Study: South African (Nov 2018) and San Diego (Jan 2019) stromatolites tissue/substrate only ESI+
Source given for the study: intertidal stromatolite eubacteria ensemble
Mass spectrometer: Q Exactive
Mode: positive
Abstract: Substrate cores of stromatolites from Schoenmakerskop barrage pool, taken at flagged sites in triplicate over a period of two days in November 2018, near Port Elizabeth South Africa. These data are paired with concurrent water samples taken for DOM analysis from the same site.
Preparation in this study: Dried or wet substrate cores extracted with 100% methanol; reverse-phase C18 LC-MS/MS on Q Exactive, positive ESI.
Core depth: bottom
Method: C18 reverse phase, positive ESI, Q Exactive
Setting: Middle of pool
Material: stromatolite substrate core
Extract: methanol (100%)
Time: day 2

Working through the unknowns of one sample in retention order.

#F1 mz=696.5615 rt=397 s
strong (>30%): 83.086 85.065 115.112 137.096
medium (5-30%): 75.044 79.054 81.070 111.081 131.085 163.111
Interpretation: C37H78NO10+; most likely C37H74O10 as [M+NH4]+. No structure assigned. Confidence 0.72.
Peaks: 163.111 = C11H15O+ | 137.096 = C9H13O+ | 131.085 = C10H11+ | 115.112 = C7H15O+ | 111.081 = C7H11O+ | 85.065 = C5H9O+ | 83.086 = C6H11+ | 81.070 = C6H9+ | 79.054 = C6H7+ | 75.044 = C3H7O2+
Ranked candidates for C37H74O10 [M+NH4]+: 4,6,8,10,12,14,16,18,20,22-decamethoxyheptacos-1-ene, C=CCC(CC(CC(CC(CC(CC(CC(CC(CC(CC(CCCCC)OC)OC)OC)OC)OC)OC)OC)OC)OC)OC, p=0.35 | other, p=0.65

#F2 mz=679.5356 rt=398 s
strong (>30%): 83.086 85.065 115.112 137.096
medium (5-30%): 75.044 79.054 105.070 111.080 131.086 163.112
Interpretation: C37H75O10+; most likely C37H74O10 as [M+H]+. No structure assigned. Confidence 0.76.
Peaks: 163.112 = C11H15O+ | 137.096 = C9H13O+ | 131.086 = C10H11+ | 115.112 = C7H15O+ | 111.080 = C7H11O+ | 105.070 = C8H9+ | 85.065 = C5H9O+ | 83.086 = C6H11+ | 79.054 = C6H7+ | 75.044 = C3H7O2+
Ranked candidates for C37H74O10 [M+H]+: 4,6,8,10,12,14,16,18,20,22-decamethoxyheptacos-1-ene, C=CCC(CC(CC(CC(CC(CC(CC(CC(CC(CC(CCCCC)OC)OC)OC)OC)OC)OC)OC)OC)OC)OC, p=0.44 | other, p=0.56

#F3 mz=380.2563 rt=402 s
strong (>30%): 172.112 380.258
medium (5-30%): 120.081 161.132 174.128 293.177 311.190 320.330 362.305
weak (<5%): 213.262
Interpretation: Composition C23H35NNaO2+; not identified further. Another ion of the same compound would help confirm this.

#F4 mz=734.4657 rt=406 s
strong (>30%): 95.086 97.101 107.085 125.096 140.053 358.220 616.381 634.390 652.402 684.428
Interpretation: By mass alone: 125.096 C8H13O+, 107.085 C8H11+, 97.101 C7H13+, 95.086 C7H11+. No formula scored well. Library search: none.

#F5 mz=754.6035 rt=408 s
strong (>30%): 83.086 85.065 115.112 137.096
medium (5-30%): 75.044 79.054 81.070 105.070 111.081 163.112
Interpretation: Formula candidates: C40H84NO11+, score 0.82. Under C40H84NO11+: assigned ions: 163.112 C11H15O+, 137.096 C9H13O+, 115.112 C7H15O+, 111.081 C7H11O+, 105.070 C8H9+, 85.065 C5H9O+, 83.086 C6H11+, 81.070 C6H9+, 79.054 C6H7+, 75.044 C3H7O2+. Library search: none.

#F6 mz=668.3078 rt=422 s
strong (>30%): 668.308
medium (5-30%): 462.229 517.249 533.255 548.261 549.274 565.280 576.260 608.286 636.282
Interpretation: Mass differences fit CH4O to 636.282, C2H4O2 to 608.286. No formula scored well. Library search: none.

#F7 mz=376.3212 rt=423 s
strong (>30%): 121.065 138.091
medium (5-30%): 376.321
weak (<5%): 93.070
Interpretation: Likely N-[2-(4-hydroxyphenyl)ethyl]hexadecanamide, CCCCCCCCCCCCCCCC(=O)NCCc1ccc(O)cc1 or a close isomer (C24H41NO2, [M+H]+). Class: Phenols. Confidence 0.85.
Peaks: 376.321 = C24H42NO2+ precursor | 138.091 = C8H12NO+ | 121.065 = C8H9O+
Ranked candidates for C24H41NO2 [M+H]+: N-[2-(4-hydroxyphenyl)ethyl]hexadecanamide, CCCCCCCCCCCCCCCC(=O)NCCc1ccc(O)cc1, p=0.49 | other, p=0.51

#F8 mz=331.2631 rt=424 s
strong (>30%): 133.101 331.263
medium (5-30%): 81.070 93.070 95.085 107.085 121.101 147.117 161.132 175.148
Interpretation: Tentatively the lipid FA 22:4;O (C22H36O3, [M+H-H2O]+). Confidence 0.82.
Peaks: 331.263 = C22H35O2+ precursor | 175.148 = C13H19+ | 161.132 = C12H17+ | 147.117 = C11H15+ | 133.101 = C10H13+ | 121.101 = C9H13+ | 107.085 = C8H11+ | 95.085 = C7H11+ | 93.070 = C7H9+ | 81.070 = C6H9+

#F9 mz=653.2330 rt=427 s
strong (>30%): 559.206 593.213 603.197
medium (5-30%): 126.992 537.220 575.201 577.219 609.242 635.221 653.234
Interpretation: Mass differences fit H2O to 635.221, CO2 to 609.242, C2H4O2 to 593.213. No formula scored well. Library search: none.

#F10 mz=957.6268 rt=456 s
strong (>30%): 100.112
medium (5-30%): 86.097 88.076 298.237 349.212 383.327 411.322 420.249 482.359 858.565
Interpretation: C51H85N6O11+; most likely C51H84N6O11 as [M+H]+. No structure assigned. Confidence 0.86.
Peaks: 482.359 = C26H48N3O5+ | 420.249 = C22H34N3O5+ | 383.327 = C22H43N2O3+ | 349.212 = C19H29N2O4+ | 298.237 = C17H32NO3+ | 100.112 = C6H14N+ | 88.076 = C4H10NO+ | 86.097 = C5H12N+

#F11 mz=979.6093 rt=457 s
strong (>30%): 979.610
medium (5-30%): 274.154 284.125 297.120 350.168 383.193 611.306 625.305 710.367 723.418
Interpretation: C51H84N6NaO11+; most likely C51H84N6O11 as [M+Na]+. No structure assigned. Another ion of the same compound would help confirm this. Confidence 0.81.
Peaks: 979.610 = C51H84N6NaO11+ precursor | 625.305 = C27H46N4NaO11+ | 284.125 = C15H19NNaO3+

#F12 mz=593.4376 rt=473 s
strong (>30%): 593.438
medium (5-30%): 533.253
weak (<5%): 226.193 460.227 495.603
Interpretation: Ion formula probably C33H62NaO7+. Another ion of the same compound would help confirm this.

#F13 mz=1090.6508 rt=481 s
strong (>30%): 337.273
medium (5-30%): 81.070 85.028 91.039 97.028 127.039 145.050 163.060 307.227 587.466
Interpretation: By mass alone: 163.060 C6H11O5+, 145.050 C6H9O4+, 127.039 C6H7O3+, 97.028 C5H5O2+, 91.039 C3H7O3+, 85.028 C4H5O2+, 81.070 C6H9+. Possible markers: 163.060 (hexose oxonium). No formula scored well. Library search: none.

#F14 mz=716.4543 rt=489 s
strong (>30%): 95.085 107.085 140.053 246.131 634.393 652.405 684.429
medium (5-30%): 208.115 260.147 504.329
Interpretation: Mass differences fit CH4O to 684.429. By mass alone: 107.085 C8H11+, 95.085 C7H11+. No formula scored well. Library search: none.

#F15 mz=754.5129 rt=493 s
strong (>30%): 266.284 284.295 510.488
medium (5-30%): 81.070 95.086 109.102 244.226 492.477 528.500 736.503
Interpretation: Mass differences fit H2O to 736.503. By mass alone: 109.102 C8H13+, 95.086 C7H11+, 81.070 C6H9+. Formula candidates: C40H73N3O8P+, score 0.09. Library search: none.
